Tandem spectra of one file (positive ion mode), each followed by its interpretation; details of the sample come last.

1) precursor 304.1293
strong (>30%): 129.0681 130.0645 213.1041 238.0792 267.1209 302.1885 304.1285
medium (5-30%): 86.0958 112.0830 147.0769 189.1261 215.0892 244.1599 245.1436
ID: Tentative composition C15H18N3O4+. Observed at 175 s.

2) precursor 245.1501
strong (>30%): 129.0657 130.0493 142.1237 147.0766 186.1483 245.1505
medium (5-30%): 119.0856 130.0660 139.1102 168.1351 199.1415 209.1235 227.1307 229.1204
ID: C11H21N2O4+; most likely C11H20N2O4 as [M+H]+. No structure assigned. Observed at 178 s.

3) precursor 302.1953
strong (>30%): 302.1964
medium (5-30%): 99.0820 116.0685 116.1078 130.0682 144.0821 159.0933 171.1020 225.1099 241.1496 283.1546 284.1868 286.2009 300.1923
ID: Tentative composition C15H28NO5+. A better scan would help confirm this. Observed at 179 s.

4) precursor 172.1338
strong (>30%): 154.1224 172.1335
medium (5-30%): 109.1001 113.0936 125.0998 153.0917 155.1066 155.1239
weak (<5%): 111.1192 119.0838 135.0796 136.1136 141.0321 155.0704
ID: C9H18NO2+; most likely C9H17NO2 as [M+H]+. No structure assigned. Observed at 185 s.

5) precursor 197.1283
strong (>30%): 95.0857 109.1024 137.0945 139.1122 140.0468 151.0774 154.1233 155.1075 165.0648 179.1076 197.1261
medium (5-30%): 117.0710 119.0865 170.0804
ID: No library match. No formula scored well. Precursor loses HNCO to 154.1233. Small ions: 155.1075 C9H15O2+, 154.1233 C9H16NO+, 139.1122 C9H15O+, 119.0865 C9H11+, 95.0857 C7H11+. Observed at 185 s.

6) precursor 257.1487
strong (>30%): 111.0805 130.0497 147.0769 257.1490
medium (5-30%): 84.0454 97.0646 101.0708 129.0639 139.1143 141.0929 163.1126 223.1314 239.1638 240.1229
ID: Tentative composition C12H21N2O4+. Class: Carboxylic acids and derivatives. (p = 0.78). Observed at 188 s.
Structure candidates for C12H20N2O4 [M+H]+, most likely first: 5-amino-2-(3-methylidenehexanoylamino)-5-oxopentanoic acid, C=C(CCC)CC(=O)NC(CCC(N)=O)C(=O)O, p=18% | N(2)-[(2E)-3-methylhex-2-enoyl]-glutamine, CCCC(C)=CC(=O)NC(CCC(N)=O)C(=O)O, p=4% | 5-amino-2-(hept-2-enoylamino)-5-oxopentanoic acid, CCCCC=CC(=O)NC(CCC(N)=O)C(=O)O (in silico), p=3% | other, p=75%
Annotated peaks: 84.0454 = C4H6NO+ | 97.0646 = C6H9O+ | 101.0708 = C4H9N2O+ | 111.0805 = C7H11O+ | 130.0497 = C5H8NO3+ | 147.0769 = C5H11N2O3+ | 163.1126 = C11H15O+ (CH6N2O3 lost) | 240.1229 = C12H18NO4+ (NH3 lost) | 257.1490 = precursor

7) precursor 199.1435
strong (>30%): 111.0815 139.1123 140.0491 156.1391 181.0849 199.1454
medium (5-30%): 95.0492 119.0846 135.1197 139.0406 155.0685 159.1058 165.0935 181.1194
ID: Tentative composition C10H19N2O2+. A better scan would help confirm this. Some main peaks are unassigned, so the spectrum may be mixed. Observed at 191 s.

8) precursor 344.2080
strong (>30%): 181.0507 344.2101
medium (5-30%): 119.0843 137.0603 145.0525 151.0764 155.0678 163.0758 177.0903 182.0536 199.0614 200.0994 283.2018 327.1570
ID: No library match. No formula scored well. Observed at 192 s.

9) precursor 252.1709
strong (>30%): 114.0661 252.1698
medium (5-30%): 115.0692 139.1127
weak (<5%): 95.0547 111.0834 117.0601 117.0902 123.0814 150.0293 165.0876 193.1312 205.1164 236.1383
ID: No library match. Formula candidates: C13H22N3O2+ 0.19. Small ions: 139.1127 C9H15O+. Observed at 193 s.

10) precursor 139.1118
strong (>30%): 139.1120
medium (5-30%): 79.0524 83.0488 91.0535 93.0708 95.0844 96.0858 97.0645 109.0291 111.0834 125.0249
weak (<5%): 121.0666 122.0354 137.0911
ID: The ion is C9H15O+. A better scan would help confirm this. Observed at 195 s.

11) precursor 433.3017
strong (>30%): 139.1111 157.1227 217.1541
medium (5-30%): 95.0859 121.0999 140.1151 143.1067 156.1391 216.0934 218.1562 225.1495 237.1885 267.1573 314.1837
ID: The ion at 217.1541 would be the monomer if this is a proton-bound dimer. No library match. No formula scored well. Small ions: 157.1227 C9H17O2+, 156.1391 C9H18NO+, 95.0859 C7H11+. Observed at 196 s.

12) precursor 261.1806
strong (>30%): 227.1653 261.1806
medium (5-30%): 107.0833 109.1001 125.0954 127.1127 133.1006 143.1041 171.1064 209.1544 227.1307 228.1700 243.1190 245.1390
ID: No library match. No formula scored well. Small ions: 127.1127 C8H15O+. Observed at 197 s.

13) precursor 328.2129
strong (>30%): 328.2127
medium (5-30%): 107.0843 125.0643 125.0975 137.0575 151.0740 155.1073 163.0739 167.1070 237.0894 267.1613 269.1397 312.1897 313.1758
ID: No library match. No formula scored well. Precursor loses C3H9N to 269.1397. Small ions: 155.1073 C9H15O2+. Observed at 206 s.

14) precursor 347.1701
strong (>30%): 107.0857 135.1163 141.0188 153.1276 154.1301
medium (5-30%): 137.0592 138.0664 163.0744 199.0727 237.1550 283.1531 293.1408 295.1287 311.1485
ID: Tentative composition C16H27O8+. (p = 0.83). Observed at 209 s.
Annotated peaks: 107.0857 = C8H11+ | 135.1163 = C10H15+ | 137.0592 = C8H9O2+ | 141.0188 = C6H5O4+ | 153.1276 = C10H17O+ | 163.0744 = C10H11O2+ | 283.1531 = C15H23O5+ (CH2O2 + H2O lost) | 311.1485 = C16H23O6+ (2 H2O lost)

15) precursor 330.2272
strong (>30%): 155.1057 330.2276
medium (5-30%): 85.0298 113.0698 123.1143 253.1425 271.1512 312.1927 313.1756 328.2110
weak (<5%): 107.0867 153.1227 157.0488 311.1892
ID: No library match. No formula scored well. Observed at 210 s.

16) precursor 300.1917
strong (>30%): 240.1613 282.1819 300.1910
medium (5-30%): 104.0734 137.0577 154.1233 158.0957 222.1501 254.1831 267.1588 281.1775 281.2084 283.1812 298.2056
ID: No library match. No formula scored well. Precursor loses H2O to 282.1819. Small ions: 154.1233 C9H16NO+. Observed at 216 s.

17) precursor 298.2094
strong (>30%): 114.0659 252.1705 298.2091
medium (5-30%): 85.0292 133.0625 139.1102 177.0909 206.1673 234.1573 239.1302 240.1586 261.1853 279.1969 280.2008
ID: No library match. No formula scored well. Small ions: 85.0292 C4H5O2+. Observed at 217 s.

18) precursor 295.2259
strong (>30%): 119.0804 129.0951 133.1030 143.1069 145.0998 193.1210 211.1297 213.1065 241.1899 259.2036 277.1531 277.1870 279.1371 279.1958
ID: Tentative composition C18H31O3+. Observed at 218 s.

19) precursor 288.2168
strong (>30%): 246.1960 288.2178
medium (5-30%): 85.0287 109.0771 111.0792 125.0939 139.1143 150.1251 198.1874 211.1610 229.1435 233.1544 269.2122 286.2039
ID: Tentative composition C15H30NO4+. Observed at 220 s.

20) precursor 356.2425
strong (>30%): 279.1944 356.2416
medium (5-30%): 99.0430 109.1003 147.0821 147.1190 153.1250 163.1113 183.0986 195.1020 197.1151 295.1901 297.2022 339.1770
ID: Tentative composition C19H34NO5+. Observed at 223 s.

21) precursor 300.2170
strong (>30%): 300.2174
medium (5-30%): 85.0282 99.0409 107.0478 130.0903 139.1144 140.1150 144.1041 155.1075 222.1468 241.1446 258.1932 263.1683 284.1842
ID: Tentative composition C16H30NO4+. Observed at 232 s.

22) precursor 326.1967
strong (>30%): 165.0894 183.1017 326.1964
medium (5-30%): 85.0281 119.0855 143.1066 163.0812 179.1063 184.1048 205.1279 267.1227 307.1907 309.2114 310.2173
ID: Tentative composition C17H28NO5+. Observed at 241 s.

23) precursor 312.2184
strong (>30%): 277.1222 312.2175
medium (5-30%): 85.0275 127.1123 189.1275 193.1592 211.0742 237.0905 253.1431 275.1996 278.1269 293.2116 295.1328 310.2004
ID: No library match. No formula scored well. Precursor loses C3H9N to 253.1431. Small ions: 127.1123 C8H15O+. Observed at 242 s.

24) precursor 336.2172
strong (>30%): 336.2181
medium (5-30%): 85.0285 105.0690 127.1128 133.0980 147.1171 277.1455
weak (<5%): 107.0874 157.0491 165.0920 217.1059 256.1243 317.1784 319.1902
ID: Tentative composition C19H30NO4+. Observed at 244 s.

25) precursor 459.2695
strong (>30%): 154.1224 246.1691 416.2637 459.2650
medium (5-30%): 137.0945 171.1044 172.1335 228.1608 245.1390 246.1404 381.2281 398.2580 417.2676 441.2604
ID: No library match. No formula scored well. Precursor loses H2O to 441.2604, HNCO to 416.2637. Observed at 248 s.

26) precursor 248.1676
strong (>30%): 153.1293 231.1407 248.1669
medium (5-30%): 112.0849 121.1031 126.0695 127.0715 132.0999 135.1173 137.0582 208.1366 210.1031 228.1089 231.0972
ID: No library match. No formula scored well. Precursor loses NH3 to 231.1407. Observed at 250 s.

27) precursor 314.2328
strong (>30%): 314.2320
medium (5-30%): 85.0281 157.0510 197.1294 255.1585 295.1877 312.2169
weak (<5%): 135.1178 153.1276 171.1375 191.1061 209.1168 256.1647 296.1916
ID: Tentative composition C17H32NO4+. Observed at 254 s.

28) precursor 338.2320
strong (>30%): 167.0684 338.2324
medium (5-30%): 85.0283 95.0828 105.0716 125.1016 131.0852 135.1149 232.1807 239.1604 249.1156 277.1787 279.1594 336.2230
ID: Tentative composition C19H32NO4+. A better scan would help confirm this. Observed at 258 s.

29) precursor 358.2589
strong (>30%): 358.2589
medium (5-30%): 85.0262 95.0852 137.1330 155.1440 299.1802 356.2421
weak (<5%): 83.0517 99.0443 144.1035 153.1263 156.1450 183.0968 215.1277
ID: Tentative composition C19H36NO5+. Observed at 260 s.

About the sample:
Listed for the study as a whole: Homo sapiens, environmental samples
Instrument: maXis
Preparation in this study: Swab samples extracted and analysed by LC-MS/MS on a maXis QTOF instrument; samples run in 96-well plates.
Material: house floor surface
Dataset: Amazon skin and environmental samples
